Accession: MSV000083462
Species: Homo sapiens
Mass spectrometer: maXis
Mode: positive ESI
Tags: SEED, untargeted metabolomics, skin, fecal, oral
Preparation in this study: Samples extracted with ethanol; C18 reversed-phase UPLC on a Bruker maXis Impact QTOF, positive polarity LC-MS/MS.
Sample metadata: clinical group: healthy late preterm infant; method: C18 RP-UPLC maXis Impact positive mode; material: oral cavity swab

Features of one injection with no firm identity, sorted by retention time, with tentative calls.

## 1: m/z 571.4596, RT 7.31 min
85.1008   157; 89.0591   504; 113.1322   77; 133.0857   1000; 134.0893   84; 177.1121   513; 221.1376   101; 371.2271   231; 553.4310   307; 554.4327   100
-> Low-mass fragments fit 113.1322 C8H17+, 89.0591 C4H9O2+, 85.1008 C6H13+. Commonly read as 89.0591 (polyethylene glycol unit), though other structures fit.

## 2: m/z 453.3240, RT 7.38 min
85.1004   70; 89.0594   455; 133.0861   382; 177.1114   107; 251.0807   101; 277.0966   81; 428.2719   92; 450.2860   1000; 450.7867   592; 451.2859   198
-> Low-mass fragments fit 89.0594 C4H9O2+, 85.1004 C6H13+. Commonly read as 89.0594 (polyethylene glycol unit), though other structures fit.

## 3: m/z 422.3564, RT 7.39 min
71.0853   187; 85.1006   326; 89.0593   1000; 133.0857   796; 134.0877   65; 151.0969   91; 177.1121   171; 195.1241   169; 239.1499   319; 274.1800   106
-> Low-mass fragments fit 89.0593 C4H9O2+, 85.1006 C6H13+, 71.0853 C5H11+. Commonly read as 89.0593 (polyethylene glycol unit), though other structures fit.

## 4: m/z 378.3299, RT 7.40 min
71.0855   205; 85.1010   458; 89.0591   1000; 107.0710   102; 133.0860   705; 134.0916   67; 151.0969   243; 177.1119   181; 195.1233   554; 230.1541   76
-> Low-mass fragments fit 107.0710 C4H11O3+, 89.0591 C4H9O2+, 85.1010 C6H13+, 71.0855 C5H11+. Commonly read as 89.0591 (polyethylene glycol unit), though other structures fit.

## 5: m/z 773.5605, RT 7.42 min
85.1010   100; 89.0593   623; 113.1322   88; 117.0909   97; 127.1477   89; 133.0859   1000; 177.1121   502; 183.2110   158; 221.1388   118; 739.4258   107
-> Low-mass fragments fit 127.1477 C9H19+, 113.1322 C8H17+, 89.0593 C4H9O2+, 85.1010 C6H13+. Commonly read as 89.0593 (polyethylene glycol unit), though other structures fit.

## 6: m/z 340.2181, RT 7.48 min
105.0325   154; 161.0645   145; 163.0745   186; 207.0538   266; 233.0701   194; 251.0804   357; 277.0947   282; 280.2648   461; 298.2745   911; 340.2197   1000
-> Unknown.

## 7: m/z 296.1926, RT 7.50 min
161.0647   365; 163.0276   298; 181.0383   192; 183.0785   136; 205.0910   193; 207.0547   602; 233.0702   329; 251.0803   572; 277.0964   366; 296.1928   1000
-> Unknown.

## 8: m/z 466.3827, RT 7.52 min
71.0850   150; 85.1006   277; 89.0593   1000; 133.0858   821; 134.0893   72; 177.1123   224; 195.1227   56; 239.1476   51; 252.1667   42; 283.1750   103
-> Low-mass fragments fit 89.0593 C4H9O2+, 85.1006 C6H13+, 71.0850 C5H11+. Commonly read as 89.0593 (polyethylene glycol unit), though other structures fit.

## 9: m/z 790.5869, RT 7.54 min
85.1007   105 (C6H13+); 89.0593   493 (C4H9O2+); 117.0914   93 (C6H13O2+); 133.0858   1000 (C6H13O3+); 177.1125   601 (C8H17O4+); 183.2105   218 (C13H27+); 221.1387   165 (C10H21O5+); 315.2897   101 (C19H39O3+); 773.5603   174 (C39H81O14+); 790.5894   472 (C39H84NO14+ precursor)
-> Ion C39H84NO14+, likely [M+NH4]+ of C39H80O14; structure open. Confidence 0.89.
Possible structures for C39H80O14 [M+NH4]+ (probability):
CCCCCCCCCCCCCOCCOCCOCCOCCOCCOCCOCCOCCOCCOCCOCCOCCOCCO, p=0.37
CC(C)CCCCCCCCCCOCCOCCOCCOCCOCCOCCOCCOCCOCCOCCOCCOCCOCCO, p=0.06
something else, p=0.57

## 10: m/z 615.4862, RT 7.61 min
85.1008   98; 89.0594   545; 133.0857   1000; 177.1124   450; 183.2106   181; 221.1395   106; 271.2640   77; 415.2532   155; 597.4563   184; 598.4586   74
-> Low-mass fragments fit 89.0594 C4H9O2+, 85.1008 C6H13+. Commonly read as 89.0594 (polyethylene glycol unit), though other structures fit.

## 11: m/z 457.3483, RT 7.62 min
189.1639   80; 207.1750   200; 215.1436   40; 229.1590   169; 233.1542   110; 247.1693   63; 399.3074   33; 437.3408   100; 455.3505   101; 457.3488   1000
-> Precursor loses HF to 437.3408.

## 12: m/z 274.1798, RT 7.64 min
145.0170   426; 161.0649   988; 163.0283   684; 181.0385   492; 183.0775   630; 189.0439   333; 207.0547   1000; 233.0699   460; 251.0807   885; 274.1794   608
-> Likely calcium adduct ion: CaC11H28N3O2+. Confidence 0.61.

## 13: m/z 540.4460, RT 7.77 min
85.1011   177 (C6H13+); 89.0596   602; 133.0857   1000; 177.1120   418; 197.2289   105 (C14H29+); 221.1383   104; 283.2626   107 (C18H35O2+); 327.2009   356 (C14H31O8+); 340.3215   186; 523.4223   220 (C28H59O8+)
-> Tentatively CCCCCCCCCCCCCCOCCOCCOCCOCCOCCOCCOCCO or a related isomer (C28H58O8, [M+NH4]+). Confidence 0.51.
Possible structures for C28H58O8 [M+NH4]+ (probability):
CCCCCCCCCCCCCCOCCOCCOCCOCCOCCOCCOCCO, p=0.51
something else, p=0.49

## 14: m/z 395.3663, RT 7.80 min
89.0594   352; 95.0849   370 (C7H11+); 105.0699   343 (C8H9+); 131.0857   329 (C10H11+); 133.1009   594 (C10H13+); 145.1012   991 (C11H13+); 147.1165   616 (C11H15+); 159.1168   1000 (C12H15+); 173.1322   325 (C13H17+); 395.3675   851 (C29H47+ precursor)
-> Ion formula probably C29H47+. Likely class: Steroids and steroid derivatives. Confidence 0.88.
Possible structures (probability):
Ikshusterol, CCC(CCC(C)C1CCC2C3C(O)C=C4CC(O)CCC4(C)C3CCC12C)C(C)C as [M+H-2H2O]+, p=0.19
Stigmast-4-ene-3,6-diol, CCC(CCC(C)C1CCC2C3CC(O)C4=CC(O)CCC4(C)C3CCC12C)C(C)C as [M+H-2H2O]+, p=0.04
CCC(CCC(C)C1CCC2C3C=CC4=CC=CCC4(C)C3CCC12C)C(C)C as [M+H]+, p=0.04
something else, p=0.73

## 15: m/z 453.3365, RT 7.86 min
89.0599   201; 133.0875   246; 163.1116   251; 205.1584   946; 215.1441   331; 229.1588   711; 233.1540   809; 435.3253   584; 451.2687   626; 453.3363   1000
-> Precursor loses H2O to 435.3253. Ranked ion formulas (unconfirmed): C25H45N2O5+ 0.64. Top candidate: [M+H]+ of C25H44N2O5. If C25H45N2O5+: fragments: 435.3253 C25H43N2O4+, 233.1540 C15H21O2+, 229.1588 C16H21O+, 215.1441 C15H19O+, 205.1584 C14H21O+, 163.1116 C11H15O+.

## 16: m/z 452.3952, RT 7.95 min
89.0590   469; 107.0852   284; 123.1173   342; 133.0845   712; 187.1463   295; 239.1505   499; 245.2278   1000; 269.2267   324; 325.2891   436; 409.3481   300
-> Ion formula C24H54NO6+; adduct and structure open. A better scan would help confirm this.

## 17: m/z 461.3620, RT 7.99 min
145.1019   278 (C11H13+); 185.1334   309 (C14H17+); 197.1338   318 (C15H17+); 199.1485   389 (C15H19+); 239.1791   378 (C18H23+); 379.3344   707 (C28H43+); 380.3416   265; 425.3418   627 (C29H45O2+); 458.3536   1000; 459.3523   316
-> Ion C29H49O4+, likely [M+H]+ of C29H48O4; structure open. A better scan would help confirm this. Confidence 0.71.

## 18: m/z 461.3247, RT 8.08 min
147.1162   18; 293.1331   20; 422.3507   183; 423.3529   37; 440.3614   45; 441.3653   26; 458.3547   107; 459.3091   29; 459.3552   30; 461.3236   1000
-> No annotation.

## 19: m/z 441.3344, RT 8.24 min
137.1311   138; 149.1320   115 (C11H17+); 157.1021   114 (C12H13+); 217.1585   107 (C15H21O+); 285.1817   174 (C14H25N2O4+); 340.2759   123; 341.2840   253 (C19H37N2O3+); 423.3269   1000 (C24H43N2O4+); 424.3279   439; 439.3568   152
-> Ion formula probably C24H45N2O5+. Confidence 0.54.

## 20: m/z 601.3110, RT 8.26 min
179.0682   143 (C8H12NaO3+); 259.0342   170 (C8H13NaO6P+); 315.0970   409; 316.0999   65; 471.1752   101 (C20H33NaO9P+); 499.2430   115 (C23H41NaO8P+); 527.2377   163 (C24H41NaO9P+); 528.2415   49; 545.2494   159 (C24H43NaO10P+); 601.3114   1000 (C28H51NaO10P+ precursor)
-> Ion C28H51NaO10P+, likely [M+Na]+ of C28H51O10P; structure open. Confidence 0.85.

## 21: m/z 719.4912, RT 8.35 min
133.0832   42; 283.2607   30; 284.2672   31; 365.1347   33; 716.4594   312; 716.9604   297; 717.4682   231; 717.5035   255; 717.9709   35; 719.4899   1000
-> Ion formula probably C36H72NaO12+. Much of the strong signal is not assigned to this ion.

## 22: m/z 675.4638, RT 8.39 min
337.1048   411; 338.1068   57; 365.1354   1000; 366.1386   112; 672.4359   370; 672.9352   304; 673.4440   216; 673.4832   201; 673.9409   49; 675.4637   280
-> Ion formula probably C34H68NaO11+. Another ion of the same compound would help confirm this.

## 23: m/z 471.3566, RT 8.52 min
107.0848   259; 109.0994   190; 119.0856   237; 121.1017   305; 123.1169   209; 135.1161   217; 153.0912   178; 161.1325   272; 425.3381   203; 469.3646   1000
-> Low-mass fragments fit 121.1017 C9H13+.

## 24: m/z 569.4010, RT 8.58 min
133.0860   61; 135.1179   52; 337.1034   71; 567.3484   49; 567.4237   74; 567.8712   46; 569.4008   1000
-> Ion formula probably C30H58NaO8+. Another ion of the same compound would help confirm this.

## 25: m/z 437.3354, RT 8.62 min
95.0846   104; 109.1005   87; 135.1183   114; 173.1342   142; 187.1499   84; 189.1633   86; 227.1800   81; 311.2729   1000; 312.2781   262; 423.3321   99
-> Low-mass fragments fit 173.1342 C13H17+, 135.1183 C10H15+.

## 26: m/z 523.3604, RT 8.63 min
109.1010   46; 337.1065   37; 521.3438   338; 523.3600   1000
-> Ion formula probably C28H52NaO7+. A better scan would help confirm this.

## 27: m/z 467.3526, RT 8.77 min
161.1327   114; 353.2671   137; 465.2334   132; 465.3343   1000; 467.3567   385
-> Ion formula probably C29H48NaO3+. Another ion of the same compound would help confirm this.

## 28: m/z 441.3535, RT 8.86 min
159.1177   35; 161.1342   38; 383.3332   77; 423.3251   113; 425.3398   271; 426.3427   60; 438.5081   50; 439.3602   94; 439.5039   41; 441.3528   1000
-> Low-mass fragments fit 161.1342 C12H17+, 159.1177 C12H15+.

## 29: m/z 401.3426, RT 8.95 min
133.1026   112 (C10H13+); 147.1166   91 (C11H15+); 159.1172   94 (C12H15+); 175.1129   188 (C12H15O+); 291.2702   363 (C20H35O+); 365.3236   120 (C27H41+); 383.3320   287 (C27H43O+); 384.3353   90; 399.3098   652; 401.3409   1000 (C27H45O2+ precursor)
-> Ion formula C27H45O2+; adduct and structure open. Confidence 0.98.
Possible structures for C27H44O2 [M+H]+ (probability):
7-Oxocholesterol, CC(C)CCCC(C)C1CCC2C3C(=O)C=C4CC(O)CCC4(C)C3CCC12C, p=0.26
alfacalcidol, C=C1C(=CC=C2CCCC3(C)C2CCC3C(C)CCCC(C)C)CC(O)CC1O, p=0.12
3beta-hydroxy-5-cholesten-26-al, CC(C=O)CCCC(C)C1CCC2C3CC=C4CC(O)CCC4(C)C3CCC12C, p=0.04
something else, p=0.58

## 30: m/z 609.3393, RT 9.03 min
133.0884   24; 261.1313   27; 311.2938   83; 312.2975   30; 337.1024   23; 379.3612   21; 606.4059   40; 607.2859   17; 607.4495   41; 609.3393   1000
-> Ion formula probably C34H50NaO8+. A better scan would help confirm this.

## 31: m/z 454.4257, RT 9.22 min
138.1276   569 (C9H16N+); 166.1226   412 (C10H16NO+); 184.1333   629 (C10H18NO2+); 268.3012   187 (C18H38N+); 270.3167   1000 (C18H40N+); 271.3184   182; 408.4191   277 (C27H54NO+); 409.4301   109; 436.4159   334 (C28H54NO2+); 452.5172   117
-> Tentatively 10-(octadecylamino)-10-oxodecanoic acid, CCCCCCCCCCCCCCCCCCNC(=O)CCCCCCCCC(=O)O or a related isomer (C28H55NO3, [M+H]+). Confidence 0.68.
Possible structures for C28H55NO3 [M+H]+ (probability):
10-(octadecylamino)-10-oxodecanoic acid, CCCCCCCCCCCCCCCCCCNC(=O)CCCCCCCCC(=O)O, p=0.68
something else, p=0.32

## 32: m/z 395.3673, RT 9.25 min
95.0864   278 (C7H11+); 105.0689   257 (C8H9+); 109.1006   253 (C8H13+); 131.0861   349 (C10H11+); 133.1012   333 (C10H13+); 145.1007   743 (C11H13+); 147.1167   451 (C11H15+); 157.1011   320 (C12H13+); 159.1172   1000 (C12H15+); 395.3658   651 (C29H47+ precursor)
-> Ion formula probably C29H47+. Likely class: Steroids and steroid derivatives. Confidence 0.88.
Possible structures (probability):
Ikshusterol, CCC(CCC(C)C1CCC2C3C(O)C=C4CC(O)CCC4(C)C3CCC12C)C(C)C as [M+H-2H2O]+, p=0.19
Stigmast-4-ene-3,6-diol, CCC(CCC(C)C1CCC2C3CC(O)C4=CC(O)CCC4(C)C3CCC12C)C(C)C as [M+H-2H2O]+, p=0.04
CCC(CCC(C)C1CCC2C3C=CC4=CC=CCC4(C)C3CCC12C)C(C)C as [M+H]+, p=0.04
something else, p=0.73

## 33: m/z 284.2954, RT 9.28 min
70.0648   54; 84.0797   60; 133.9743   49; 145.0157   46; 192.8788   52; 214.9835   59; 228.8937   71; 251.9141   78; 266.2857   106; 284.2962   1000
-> Ion formula probably C18H38NO+.

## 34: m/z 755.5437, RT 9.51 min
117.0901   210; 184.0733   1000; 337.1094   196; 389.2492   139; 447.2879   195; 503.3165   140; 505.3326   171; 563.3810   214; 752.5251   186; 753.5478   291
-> Not annotated.
